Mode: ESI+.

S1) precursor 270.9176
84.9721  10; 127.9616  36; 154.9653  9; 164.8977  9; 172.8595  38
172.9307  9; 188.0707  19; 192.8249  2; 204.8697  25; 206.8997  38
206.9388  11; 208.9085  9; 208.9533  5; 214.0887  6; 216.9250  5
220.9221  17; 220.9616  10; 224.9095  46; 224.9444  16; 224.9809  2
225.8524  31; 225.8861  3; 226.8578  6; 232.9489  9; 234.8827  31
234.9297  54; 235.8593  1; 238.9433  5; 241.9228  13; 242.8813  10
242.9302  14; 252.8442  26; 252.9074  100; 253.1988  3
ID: Losses from the precursor: H2O to 252.9074, CH2O2 + H2O to 206.8997. RT 23.0 min.

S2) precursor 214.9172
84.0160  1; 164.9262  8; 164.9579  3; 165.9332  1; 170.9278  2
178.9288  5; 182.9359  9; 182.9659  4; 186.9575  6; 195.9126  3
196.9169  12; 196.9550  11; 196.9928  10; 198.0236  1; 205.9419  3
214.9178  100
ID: Likely inorganic or metal-containing ion. A better scan would help confirm this. Estimated probability 0.52. RT 23.1 min.

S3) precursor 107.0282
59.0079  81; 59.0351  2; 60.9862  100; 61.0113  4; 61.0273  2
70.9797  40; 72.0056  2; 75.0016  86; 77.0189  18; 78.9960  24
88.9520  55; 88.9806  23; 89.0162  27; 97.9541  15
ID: Losses from the precursor: H2O to 89.0162, C2H4 to 78.9960, CH4O to 75.0016, C2H6O to 60.9862. RT 23.1 min.

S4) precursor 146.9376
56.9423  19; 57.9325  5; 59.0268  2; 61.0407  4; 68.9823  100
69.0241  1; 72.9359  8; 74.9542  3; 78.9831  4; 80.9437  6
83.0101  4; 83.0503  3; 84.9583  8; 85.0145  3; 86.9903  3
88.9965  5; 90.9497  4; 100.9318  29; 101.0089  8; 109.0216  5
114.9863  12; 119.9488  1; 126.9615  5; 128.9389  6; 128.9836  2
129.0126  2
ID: Likely inorganic or metal-containing ion. Estimated probability 0.80. RT 23.0 min.

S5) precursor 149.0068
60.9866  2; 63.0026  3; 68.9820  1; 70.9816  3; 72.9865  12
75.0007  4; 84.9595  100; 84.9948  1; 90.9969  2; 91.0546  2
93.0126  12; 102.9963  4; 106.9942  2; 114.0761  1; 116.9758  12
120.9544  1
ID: Likely inorganic or metal-containing ion. Estimated probability 0.80. RT 23.0 min.

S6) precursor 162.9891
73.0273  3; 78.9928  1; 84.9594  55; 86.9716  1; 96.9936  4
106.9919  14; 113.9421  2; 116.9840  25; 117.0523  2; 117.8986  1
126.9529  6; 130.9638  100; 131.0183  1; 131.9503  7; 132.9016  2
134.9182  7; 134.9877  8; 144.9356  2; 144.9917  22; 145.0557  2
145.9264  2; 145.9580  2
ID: Likely inorganic or metal-containing ion. Estimated probability 0.80. RT 23.1 min.

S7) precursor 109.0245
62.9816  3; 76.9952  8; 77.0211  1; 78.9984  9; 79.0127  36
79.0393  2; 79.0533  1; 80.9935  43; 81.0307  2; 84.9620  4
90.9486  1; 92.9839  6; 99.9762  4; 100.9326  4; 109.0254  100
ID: Losses from the precursor: C2H4 to 80.9935, CH2O to 79.0127. RT 23.1 min.

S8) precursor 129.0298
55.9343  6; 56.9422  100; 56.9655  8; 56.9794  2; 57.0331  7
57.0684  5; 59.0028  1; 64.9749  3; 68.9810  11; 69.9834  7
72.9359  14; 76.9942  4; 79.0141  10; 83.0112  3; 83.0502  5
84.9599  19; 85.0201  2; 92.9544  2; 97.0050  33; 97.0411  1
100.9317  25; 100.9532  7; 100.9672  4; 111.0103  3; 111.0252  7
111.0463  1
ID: Low-mass fragments fit 57.0331 C3H5O+. RT 22.9 min.

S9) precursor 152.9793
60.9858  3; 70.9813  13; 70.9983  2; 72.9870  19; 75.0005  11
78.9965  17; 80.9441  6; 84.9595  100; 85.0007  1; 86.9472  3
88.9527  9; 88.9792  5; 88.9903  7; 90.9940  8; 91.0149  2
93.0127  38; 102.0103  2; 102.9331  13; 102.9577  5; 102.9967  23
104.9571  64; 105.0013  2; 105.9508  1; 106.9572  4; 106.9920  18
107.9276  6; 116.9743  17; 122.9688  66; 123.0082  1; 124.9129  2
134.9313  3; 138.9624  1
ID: Likely inorganic or metal-containing ion. Estimated probability 0.80. RT 23.0 min.

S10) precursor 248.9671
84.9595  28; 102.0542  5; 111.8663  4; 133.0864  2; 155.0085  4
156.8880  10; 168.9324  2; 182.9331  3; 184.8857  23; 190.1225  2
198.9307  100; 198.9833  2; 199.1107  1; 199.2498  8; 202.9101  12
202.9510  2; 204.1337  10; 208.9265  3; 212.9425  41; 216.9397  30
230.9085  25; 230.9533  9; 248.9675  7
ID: Likely inorganic or metal-containing ion. Estimated probability 0.80. RT 23.0 min.

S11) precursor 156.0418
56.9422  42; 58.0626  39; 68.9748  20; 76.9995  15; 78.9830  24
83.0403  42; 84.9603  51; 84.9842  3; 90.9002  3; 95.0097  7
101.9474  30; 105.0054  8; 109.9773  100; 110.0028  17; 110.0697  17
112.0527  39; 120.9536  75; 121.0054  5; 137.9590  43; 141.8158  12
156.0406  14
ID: Ion formula probably C3H11NO4P+. A better scan would help confirm this. Much of the strong signal is not assigned to this ion. RT 23.0 min.

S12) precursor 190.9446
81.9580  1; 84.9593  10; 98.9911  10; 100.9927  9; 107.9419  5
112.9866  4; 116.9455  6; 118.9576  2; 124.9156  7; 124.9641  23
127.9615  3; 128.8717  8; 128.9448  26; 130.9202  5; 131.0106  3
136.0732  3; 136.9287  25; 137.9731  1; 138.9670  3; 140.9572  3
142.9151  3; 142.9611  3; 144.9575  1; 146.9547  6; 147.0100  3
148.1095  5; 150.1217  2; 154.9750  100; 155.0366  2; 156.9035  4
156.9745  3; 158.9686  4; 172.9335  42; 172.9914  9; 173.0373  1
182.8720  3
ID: Likely inorganic or metal-containing ion. Estimated probability 0.80. RT 22.9 min.

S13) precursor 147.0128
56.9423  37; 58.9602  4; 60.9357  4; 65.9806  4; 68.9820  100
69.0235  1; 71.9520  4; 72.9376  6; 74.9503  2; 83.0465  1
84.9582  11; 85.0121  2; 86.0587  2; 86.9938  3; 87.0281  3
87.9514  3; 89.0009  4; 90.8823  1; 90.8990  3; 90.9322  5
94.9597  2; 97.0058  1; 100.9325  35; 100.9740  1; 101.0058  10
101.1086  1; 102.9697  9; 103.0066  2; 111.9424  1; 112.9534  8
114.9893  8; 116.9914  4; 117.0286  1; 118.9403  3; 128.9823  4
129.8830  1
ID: Likely inorganic or metal-containing ion. Estimated probability 0.80. RT 22.9 min.

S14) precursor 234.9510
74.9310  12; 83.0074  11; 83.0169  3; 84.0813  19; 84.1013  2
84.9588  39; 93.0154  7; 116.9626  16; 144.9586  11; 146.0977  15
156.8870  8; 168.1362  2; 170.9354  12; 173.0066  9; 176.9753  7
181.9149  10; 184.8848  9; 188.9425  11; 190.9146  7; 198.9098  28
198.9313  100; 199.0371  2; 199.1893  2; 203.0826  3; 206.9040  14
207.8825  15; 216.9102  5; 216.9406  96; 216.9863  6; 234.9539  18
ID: Losses from the precursor: H2O to 216.9406, CH2O2 + H2O to 170.9354. RT 23.0 min.

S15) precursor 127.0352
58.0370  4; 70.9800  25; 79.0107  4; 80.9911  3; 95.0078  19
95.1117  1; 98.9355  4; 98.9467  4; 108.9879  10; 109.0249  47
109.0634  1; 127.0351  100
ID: Losses from the precursor: H2O to 109.0249, CH4O to 95.0078. RT 23.1 min.

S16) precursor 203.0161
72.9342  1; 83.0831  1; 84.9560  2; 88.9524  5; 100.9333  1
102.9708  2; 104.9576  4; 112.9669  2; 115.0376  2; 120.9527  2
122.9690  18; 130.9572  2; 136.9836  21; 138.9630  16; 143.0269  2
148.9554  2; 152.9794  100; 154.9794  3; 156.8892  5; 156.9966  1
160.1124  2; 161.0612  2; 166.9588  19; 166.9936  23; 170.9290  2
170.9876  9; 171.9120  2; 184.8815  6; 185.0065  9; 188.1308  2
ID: Likely inorganic or metal-containing ion. Estimated probability 0.80. RT 23.1 min.

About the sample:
MS platform: 6545 Q-TOF LC/MS
Run type: blank
Project: Untargeted metabolomics of mice BALF (treatment of ARDS with EVs)
